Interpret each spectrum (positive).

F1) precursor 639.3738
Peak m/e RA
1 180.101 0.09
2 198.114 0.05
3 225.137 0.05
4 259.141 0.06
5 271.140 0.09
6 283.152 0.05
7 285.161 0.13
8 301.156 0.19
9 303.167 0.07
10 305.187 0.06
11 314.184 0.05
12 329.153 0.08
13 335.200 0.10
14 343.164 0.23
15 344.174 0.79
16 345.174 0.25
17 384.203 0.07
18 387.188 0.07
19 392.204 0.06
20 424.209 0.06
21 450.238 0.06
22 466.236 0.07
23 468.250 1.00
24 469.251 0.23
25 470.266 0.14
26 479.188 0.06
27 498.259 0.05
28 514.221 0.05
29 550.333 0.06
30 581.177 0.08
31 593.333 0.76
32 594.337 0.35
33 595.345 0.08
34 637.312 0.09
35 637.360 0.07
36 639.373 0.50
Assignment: C35H51N4O7+; most likely C35H50N4O7 as [M+H]+. No structure assigned. Eluted at 3.7 min.
Assigned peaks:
- 639.373 C35H51N4O7+ (precursor)
- 595.345 C33H47N4O6+ (loss of C2H4O)
- 593.333 C33H45N4O6+ (loss of C2H6O)
- 498.259 C27H36N3O6+ (loss of C8H15NO)
- 470.266 C26H36N3O5+ (loss of C9H15NO2)
- 468.250 C26H34N3O5+ (loss of C9H17NO2)
- 466.236 C26H32N3O5+ (loss of C9H19NO2)
- 450.238 C26H32N3O4+ (loss of C9H19NO3)
- 392.204 C21H30NO6+
- 387.188 C16H27N4O7+
- 384.203 C19H30NO7+
- 344.174 C22H22N3O+
- 335.200 C23H27O2+
- 329.153 C23H21O2+
- 305.187 C17H25N2O3+
- 303.167 C12H23N4O5+
- 301.156 C17H21N2O3+
- 285.161 C17H21N2O2+
- 283.152 C10H23N2O7+
- 271.140 C11H19N4O4+
- 259.141 C10H19N4O4+
- 198.114 C10H16NO3+
- 180.101 C10H14NO2+

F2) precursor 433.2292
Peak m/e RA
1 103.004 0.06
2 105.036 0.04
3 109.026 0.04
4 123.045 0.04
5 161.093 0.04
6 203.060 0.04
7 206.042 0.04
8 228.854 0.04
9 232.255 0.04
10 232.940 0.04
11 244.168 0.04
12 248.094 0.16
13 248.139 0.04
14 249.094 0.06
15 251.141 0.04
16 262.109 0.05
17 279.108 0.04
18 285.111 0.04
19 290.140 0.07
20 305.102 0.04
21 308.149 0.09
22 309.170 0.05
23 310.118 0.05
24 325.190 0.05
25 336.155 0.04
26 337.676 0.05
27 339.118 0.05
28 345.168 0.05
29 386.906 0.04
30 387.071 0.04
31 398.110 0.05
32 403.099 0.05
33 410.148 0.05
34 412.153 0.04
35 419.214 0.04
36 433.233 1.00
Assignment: C21H34N2NaO6+; most likely C21H34N2O6 as [M+Na]+. No structure assigned. Another ion of the same compound would help confirm this. Eluted at 3.6 min.
Assigned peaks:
- 433.233 C21H34N2NaO6+ (precursor)
- 419.214 C20H32N2NaO6+ (loss of CH2)
- 309.170 C17H25O5+ (loss of C4H9N2NaO)
- 305.102 C14H18NaO6+ (loss of C7H16N2)
- 290.140 C16H20NO4+ (loss of C5H14NNaO2)
- 285.111 C15H18NaO4+ (loss of C6H16N2O2)
- 262.109 C14H16NO4+ (loss of C7H18NNaO2)
- 248.094 C13H14NO4+ (loss of C8H20NNaO2)
- 206.042 C8H9NNaO4+
- 123.045 C7H7O2+
- 109.026 C4H6NaO2+

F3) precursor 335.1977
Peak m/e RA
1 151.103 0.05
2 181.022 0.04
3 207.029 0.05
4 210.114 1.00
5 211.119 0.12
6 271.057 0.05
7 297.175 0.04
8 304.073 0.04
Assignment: Ion formula probably C18H27N2O4+. Another ion of the same compound would help confirm this. Eluted at 3.4 min.
Assigned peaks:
- 210.114 C11H16NO3+ (loss of C7H11NO)

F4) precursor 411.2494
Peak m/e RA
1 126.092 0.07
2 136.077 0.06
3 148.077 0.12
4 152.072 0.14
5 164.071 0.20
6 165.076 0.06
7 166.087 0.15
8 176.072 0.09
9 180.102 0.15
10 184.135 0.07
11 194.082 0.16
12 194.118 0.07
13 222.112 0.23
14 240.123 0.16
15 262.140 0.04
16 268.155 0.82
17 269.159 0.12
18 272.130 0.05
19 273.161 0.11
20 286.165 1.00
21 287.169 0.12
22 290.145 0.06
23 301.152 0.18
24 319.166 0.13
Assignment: C21H35N2O6+; most likely C21H34N2O6 as [M+H]+. No structure assigned. Eluted at 3.6 min.
Assigned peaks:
- 286.165 C14H24NO5+ (loss of C7H11NO)
- 268.155 C14H22NO4+ (loss of C7H13NO2)
- 240.123 C12H18NO4+ (loss of C9H17NO2)
- 222.112 C12H16NO3+ (loss of C9H19NO3)
- 194.118 C11H16NO2+
- 194.082 C10H12NO3+
- 184.135 C10H18NO2+
- 180.102 C10H14NO2+
- 166.087 C9H12NO2+
- 164.071 C9H10NO2+
- 152.072 C8H10NO2+
- 126.092 C7H12NO+

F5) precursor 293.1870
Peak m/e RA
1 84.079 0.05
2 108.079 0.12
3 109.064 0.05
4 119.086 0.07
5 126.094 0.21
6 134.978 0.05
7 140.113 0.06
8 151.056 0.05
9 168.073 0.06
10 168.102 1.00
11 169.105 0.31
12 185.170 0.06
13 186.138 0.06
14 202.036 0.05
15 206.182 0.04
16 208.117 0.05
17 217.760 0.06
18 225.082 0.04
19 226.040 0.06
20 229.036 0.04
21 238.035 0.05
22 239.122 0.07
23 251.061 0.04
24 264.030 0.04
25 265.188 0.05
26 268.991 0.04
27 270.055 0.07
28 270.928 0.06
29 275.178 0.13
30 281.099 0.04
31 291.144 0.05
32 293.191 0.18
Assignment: C16H25N2O3+; most likely C16H24N2O3 as [M+H]+. No structure assigned. Eluted at 3.6 min.
Assigned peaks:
- 168.102 C9H14NO2+ (loss of C7H11NO)
- 119.086 C9H11+ (loss of C7H14N2O3)
- 109.064 C7H9O+ (loss of C9H16N2O2)

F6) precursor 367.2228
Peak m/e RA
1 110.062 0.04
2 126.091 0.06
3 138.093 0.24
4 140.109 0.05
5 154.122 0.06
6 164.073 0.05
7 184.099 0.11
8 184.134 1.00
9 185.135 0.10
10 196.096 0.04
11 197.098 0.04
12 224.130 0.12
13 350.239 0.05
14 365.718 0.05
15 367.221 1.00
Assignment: Ion formula probably C19H31N2O5+. This scan alone may not settle the call. Eluted at 3.4 min.
Assigned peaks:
- 367.221 C19H31N2O5+ (precursor)
- 224.130 C12H18NO3+ (loss of C7H13NO2)
- 196.096 C10H14NO3+ (loss of C9H17NO2)
- 184.134 C10H18NO2+ (loss of C9H13NO3)
- 154.122 C9H16NO+
- 126.091 C7H12NO+

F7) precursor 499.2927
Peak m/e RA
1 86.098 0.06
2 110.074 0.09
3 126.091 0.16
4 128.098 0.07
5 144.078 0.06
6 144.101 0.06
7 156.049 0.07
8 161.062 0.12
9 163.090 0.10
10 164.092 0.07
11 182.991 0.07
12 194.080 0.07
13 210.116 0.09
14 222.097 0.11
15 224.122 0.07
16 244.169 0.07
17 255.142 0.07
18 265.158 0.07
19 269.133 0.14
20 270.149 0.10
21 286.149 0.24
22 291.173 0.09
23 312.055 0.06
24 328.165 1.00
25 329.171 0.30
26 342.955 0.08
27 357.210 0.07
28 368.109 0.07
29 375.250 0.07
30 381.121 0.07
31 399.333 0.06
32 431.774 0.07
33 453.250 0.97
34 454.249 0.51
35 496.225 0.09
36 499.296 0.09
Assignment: Mass differences fit C2H6O to 453.250. Eluted at 3.5 min.

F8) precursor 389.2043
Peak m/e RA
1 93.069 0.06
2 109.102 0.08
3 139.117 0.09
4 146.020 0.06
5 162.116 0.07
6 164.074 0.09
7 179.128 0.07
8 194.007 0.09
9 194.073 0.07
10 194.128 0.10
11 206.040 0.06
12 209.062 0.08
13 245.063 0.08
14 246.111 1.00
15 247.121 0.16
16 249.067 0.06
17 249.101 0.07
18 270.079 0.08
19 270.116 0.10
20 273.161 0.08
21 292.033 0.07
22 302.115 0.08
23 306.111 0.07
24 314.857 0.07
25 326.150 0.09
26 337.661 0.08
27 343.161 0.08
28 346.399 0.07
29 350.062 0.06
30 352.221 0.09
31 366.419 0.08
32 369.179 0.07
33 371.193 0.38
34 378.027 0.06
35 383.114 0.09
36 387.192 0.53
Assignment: Mass differences fit H2O to 371.193. Small ions: 109.102 C8H13+. Eluted at 3.8 min.

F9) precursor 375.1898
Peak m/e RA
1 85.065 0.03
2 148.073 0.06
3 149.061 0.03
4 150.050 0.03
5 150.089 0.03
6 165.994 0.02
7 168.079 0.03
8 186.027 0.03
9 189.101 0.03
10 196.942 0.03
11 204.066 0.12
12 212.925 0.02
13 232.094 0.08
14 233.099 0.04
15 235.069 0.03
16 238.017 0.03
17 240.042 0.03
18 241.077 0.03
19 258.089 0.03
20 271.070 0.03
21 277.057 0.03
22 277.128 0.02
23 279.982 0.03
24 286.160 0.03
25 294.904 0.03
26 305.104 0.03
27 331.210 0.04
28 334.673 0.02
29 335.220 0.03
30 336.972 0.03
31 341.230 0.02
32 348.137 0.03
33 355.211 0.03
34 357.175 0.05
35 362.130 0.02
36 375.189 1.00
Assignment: Ion formula probably C18H28N2NaO5+. Another ion of the same compound would help confirm this. Eluted at 3.4 min.

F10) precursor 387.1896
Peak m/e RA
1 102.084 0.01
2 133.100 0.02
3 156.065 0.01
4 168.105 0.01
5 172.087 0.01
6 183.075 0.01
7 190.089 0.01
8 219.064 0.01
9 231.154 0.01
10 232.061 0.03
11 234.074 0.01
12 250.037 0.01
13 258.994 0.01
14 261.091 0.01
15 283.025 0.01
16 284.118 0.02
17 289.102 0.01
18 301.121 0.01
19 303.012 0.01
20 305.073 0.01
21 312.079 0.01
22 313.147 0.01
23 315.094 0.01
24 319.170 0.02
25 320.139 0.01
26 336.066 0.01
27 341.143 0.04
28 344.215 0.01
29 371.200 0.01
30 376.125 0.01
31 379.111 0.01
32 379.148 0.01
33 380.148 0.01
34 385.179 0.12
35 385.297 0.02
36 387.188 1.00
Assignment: Ion formula probably C19H28N2NaO5+. Another ion of the same compound would help confirm this. Eluted at 3.5 min.

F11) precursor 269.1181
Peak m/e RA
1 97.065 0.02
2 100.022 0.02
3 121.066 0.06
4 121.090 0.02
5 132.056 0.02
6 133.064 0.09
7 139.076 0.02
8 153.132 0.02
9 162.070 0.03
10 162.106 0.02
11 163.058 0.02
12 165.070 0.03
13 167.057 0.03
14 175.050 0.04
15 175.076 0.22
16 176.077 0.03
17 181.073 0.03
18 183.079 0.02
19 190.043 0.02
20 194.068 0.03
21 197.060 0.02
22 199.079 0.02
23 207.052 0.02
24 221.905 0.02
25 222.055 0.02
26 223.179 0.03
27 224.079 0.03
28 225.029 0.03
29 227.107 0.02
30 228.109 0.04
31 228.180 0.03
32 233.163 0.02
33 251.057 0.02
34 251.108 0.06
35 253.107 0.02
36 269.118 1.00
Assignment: The ion is C17H17O3+. Eluted at 3.7 min.

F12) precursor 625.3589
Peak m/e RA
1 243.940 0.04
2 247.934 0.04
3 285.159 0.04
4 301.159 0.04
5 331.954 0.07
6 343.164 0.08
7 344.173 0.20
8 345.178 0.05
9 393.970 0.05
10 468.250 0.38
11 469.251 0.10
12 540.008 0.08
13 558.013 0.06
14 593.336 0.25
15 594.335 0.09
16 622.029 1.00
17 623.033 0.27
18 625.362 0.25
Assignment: The ion is C34H49N4O7+. This scan alone may not settle the call. Much of the strong signal is not assigned to this ion. Eluted at 3.6 min.

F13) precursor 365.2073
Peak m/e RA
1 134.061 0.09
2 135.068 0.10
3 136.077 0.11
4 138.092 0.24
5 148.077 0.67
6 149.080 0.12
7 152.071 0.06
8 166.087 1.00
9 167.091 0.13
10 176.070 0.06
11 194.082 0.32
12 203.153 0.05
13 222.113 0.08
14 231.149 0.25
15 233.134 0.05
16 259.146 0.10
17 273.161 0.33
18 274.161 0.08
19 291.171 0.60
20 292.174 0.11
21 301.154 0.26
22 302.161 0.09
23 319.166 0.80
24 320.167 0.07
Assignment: Ion formula probably C19H29N2O5+. Eluted at 3.5 min.
Assigned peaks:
- 319.166 C17H23N2O4+ (loss of C2H6O)
- 301.154 C17H21N2O3+ (loss of C2H8O2)
- 291.171 C16H23N2O3+ (loss of C3H6O2)
- 273.161 C16H21N2O2+ (loss of C3H8O3)
- 259.146 C15H19N2O2+ (loss of C4H10O3)
- 233.134 C18H17+ (loss of CH12N2O5)
- 231.149 C14H19N2O+ (loss of C5H10O4)
- 222.113 C12H16NO3+ (loss of C7H13NO2)
- 194.082 C10H12NO3+ (loss of C9H17NO2)
- 176.070 C10H10NO2+ (loss of C9H19NO3)
- 166.087 C9H12NO2+ (loss of C10H17NO3)
- 152.071 C8H10NO2+
- 148.077 C9H10NO+
- 138.092 C8H12NO+
- 136.077 C8H10NO+
- 134.061 C8H8NO+

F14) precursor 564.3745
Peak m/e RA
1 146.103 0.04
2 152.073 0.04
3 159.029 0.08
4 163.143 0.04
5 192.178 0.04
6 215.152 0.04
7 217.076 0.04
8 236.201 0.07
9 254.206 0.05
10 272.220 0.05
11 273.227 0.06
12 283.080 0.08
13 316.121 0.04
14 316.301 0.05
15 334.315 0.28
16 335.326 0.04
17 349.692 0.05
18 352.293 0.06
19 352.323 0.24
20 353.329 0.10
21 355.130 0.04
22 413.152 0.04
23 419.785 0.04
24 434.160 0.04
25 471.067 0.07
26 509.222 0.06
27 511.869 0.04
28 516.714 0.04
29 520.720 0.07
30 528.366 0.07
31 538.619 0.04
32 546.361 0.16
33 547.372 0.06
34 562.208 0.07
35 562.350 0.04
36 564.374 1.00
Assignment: Ion formula probably C28H54NO10+. Eluted at 3.6 min.

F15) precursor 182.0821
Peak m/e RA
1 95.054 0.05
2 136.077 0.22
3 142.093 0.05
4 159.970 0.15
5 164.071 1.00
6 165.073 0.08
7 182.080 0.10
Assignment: C9H12NO3+; most likely C9H11NO3 as [M+H]+. No structure assigned. This scan alone may not settle the call. Eluted at 3.4 min.
Assigned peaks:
- 182.080 C9H12NO3+ (precursor)
- 164.071 C9H10NO2+ (loss of H2O)
- 136.077 C8H10NO+ (loss of CH2O2)

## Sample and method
Species: Homo sapiens
MS platform: impact
Study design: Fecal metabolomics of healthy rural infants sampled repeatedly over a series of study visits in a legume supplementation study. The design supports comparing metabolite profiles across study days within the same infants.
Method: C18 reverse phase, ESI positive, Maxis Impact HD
Extract: ethanol-water (9:1)
Material: feces
Clinical group: healthy
Time: day 0
Data set: Malawi Legume Study
